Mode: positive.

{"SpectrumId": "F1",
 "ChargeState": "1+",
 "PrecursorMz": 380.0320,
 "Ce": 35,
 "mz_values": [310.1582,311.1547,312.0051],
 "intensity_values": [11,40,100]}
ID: Likely inorganic or metal-containing ion. This scan alone may not settle the call. RT 12.9 min.

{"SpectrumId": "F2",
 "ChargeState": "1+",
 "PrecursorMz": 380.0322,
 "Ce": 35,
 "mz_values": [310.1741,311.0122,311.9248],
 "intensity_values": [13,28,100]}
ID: Likely inorganic or metal-containing ion. This scan alone may not settle the call. RT 12.5 min.

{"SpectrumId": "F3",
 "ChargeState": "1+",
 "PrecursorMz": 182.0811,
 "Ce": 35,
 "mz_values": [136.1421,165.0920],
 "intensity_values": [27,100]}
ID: Tentative composition C9H12NO3+. This scan alone may not settle the call. Some main peaks are unassigned, so the spectrum may be mixed. The spectrum may be mixed. RT 12.8 min.

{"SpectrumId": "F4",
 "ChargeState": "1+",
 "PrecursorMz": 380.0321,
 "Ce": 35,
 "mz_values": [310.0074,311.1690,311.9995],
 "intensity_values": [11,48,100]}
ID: Likely inorganic or metal-containing ion. This scan alone may not settle the call. RT 12.3 min.

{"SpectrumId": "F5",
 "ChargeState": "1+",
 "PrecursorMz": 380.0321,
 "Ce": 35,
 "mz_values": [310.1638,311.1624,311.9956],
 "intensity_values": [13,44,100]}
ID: Likely inorganic or metal-containing ion. This scan alone may not settle the call. RT 12.8 min.

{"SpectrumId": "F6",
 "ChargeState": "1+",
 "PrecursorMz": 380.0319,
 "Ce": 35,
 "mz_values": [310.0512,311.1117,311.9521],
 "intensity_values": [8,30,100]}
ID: Likely inorganic or metal-containing ion. This scan alone may not settle the call. RT 13.1 min.

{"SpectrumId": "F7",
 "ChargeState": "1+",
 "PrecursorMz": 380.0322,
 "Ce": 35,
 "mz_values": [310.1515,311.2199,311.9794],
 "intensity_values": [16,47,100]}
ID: Likely inorganic or metal-containing ion. This scan alone may not settle the call. RT 13.3 min.

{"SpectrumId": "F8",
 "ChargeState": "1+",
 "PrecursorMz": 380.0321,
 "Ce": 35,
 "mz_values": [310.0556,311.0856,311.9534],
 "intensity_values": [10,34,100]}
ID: Likely inorganic or metal-containing ion. This scan alone may not settle the call. RT 13.6 min.

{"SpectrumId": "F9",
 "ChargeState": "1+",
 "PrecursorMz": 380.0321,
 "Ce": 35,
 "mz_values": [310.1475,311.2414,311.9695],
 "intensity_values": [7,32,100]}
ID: Likely inorganic or metal-containing ion. This scan alone may not settle the call. RT 12.0 min.

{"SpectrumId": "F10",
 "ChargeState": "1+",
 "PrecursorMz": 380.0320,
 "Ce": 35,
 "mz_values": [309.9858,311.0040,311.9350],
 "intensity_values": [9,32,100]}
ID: Likely inorganic or metal-containing ion. This scan alone may not settle the call. RT 12.4 min.

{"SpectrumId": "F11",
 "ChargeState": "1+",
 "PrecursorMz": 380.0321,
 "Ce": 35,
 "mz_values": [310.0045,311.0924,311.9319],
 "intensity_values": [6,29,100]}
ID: Likely inorganic or metal-containing ion. This scan alone may not settle the call. RT 13.6 min.

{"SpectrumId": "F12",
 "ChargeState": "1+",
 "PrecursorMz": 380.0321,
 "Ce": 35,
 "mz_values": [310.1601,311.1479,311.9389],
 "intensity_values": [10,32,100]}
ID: Likely inorganic or metal-containing ion. This scan alone may not settle the call. RT 13.5 min.

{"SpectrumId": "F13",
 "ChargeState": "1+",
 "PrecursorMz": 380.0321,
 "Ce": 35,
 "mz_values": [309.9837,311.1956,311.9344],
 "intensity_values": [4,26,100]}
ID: Likely inorganic or metal-containing ion. RT 12.4 min.

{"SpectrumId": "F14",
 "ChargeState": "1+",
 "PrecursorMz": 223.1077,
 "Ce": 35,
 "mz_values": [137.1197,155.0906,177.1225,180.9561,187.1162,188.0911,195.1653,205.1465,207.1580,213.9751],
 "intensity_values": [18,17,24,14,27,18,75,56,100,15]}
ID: Tentative composition C11H15N2O3+. This ion alone may not settle the call. Some main peaks are unassigned, so the spectrum may be mixed. The spectrum may be mixed. RT 12.8 min.

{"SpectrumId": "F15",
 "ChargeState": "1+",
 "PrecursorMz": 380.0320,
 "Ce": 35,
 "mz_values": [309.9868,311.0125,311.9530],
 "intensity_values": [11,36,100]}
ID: Likely inorganic or metal-containing ion. This scan alone may not settle the call. RT 13.2 min.

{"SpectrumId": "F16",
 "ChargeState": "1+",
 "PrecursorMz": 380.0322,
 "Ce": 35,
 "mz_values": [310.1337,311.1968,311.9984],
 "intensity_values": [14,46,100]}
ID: Likely inorganic or metal-containing ion. This scan alone may not settle the call. RT 12.3 min.

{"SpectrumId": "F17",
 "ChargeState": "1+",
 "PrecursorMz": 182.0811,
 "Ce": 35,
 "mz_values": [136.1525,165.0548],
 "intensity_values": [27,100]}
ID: The ion is C9H12NO3+. This scan alone may not settle the call. RT 12.8 min.

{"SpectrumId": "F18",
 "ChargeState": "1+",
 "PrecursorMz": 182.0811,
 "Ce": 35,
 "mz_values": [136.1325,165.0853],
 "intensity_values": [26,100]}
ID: Tentative composition C9H12NO3+. This scan alone may not settle the call. Some main peaks are unassigned, so the spectrum may be mixed. RT 12.9 min.

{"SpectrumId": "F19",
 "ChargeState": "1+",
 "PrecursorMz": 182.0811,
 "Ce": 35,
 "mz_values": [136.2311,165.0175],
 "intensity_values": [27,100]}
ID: The ion is C9H12NO3+. This scan alone may not settle the call. Some main peaks are unassigned, so the spectrum may be mixed. The spectrum may be mixed. RT 12.9 min.

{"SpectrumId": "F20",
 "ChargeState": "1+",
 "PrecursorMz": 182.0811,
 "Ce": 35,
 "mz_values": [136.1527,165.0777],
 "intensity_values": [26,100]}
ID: Tentative composition C9H12NO3+. RT 12.8 min.

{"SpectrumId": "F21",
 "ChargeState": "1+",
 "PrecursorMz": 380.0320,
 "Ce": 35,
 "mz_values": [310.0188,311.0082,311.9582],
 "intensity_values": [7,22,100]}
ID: Likely inorganic or metal-containing ion. This scan alone may not settle the call. RT 12.0 min.

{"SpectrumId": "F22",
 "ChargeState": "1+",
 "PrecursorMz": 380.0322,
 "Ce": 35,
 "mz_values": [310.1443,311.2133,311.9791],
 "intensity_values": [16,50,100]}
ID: Likely inorganic or metal-containing ion. This scan alone may not settle the call. RT 13.5 min.

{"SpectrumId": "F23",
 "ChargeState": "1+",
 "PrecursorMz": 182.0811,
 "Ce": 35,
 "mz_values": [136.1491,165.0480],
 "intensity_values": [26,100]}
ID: The ion is C9H12NO3+. This scan alone may not settle the call. Some main peaks are unassigned, so the spectrum may be mixed. The spectrum may be mixed. RT 12.9 min.

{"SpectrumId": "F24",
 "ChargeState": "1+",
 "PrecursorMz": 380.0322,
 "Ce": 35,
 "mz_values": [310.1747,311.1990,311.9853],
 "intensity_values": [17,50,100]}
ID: Likely inorganic or metal-containing ion. This scan alone may not settle the call. RT 13.2 min.

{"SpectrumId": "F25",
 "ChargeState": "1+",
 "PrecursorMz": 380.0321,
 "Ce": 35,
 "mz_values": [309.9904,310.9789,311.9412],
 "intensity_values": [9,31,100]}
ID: Likely inorganic or metal-containing ion. This scan alone may not settle the call. RT 13.2 min.

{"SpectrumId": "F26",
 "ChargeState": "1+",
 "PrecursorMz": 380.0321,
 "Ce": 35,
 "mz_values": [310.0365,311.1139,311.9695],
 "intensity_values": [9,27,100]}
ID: Likely inorganic or metal-containing ion. This scan alone may not settle the call. RT 13.5 min.

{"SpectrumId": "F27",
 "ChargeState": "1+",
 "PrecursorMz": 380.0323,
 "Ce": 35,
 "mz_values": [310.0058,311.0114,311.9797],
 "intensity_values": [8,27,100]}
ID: Likely inorganic or metal-containing ion. This scan alone may not settle the call. RT 12.5 min.

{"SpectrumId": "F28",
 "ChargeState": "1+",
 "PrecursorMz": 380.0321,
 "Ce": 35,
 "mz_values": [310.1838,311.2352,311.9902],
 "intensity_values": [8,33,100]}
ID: Likely inorganic or metal-containing ion. This scan alone may not settle the call. RT 13.4 min.

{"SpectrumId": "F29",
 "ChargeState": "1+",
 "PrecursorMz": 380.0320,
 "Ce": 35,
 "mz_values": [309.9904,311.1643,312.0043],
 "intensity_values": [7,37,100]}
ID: Likely inorganic or metal-containing ion. This scan alone may not settle the call. RT 13.2 min.

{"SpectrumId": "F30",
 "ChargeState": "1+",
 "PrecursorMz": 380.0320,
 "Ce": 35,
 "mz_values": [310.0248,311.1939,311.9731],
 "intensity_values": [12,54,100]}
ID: Likely inorganic or metal-containing ion. This scan alone may not settle the call. RT 12.0 min.

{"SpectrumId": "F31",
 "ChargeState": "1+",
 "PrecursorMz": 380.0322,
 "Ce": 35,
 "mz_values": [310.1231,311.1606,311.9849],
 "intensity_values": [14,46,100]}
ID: Likely inorganic or metal-containing ion. This scan alone may not settle the call. RT 13.3 min.

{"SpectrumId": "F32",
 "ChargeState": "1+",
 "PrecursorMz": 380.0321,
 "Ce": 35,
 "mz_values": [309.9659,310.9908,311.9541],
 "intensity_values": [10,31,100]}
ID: Likely inorganic or metal-containing ion. This scan alone may not settle the call. RT 13.4 min.

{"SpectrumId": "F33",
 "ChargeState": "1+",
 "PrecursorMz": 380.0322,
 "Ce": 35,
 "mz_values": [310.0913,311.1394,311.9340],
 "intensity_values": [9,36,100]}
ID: Likely inorganic or metal-containing ion. This scan alone may not settle the call. RT 12.3 min.

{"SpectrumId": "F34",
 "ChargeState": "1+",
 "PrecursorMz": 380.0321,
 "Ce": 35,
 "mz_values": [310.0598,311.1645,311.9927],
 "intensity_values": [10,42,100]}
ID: Likely inorganic or metal-containing ion. This scan alone may not settle the call. RT 12.1 min.

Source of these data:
Study organism: Spinacia oleracea
Instrument: LTQ-FT (Thermo Fisher Scientific)
Sample: treatment: UV cut film; organism: Spinacia oleracea; tissue: leaf; cultivar: Wasesaradaakari
Accession: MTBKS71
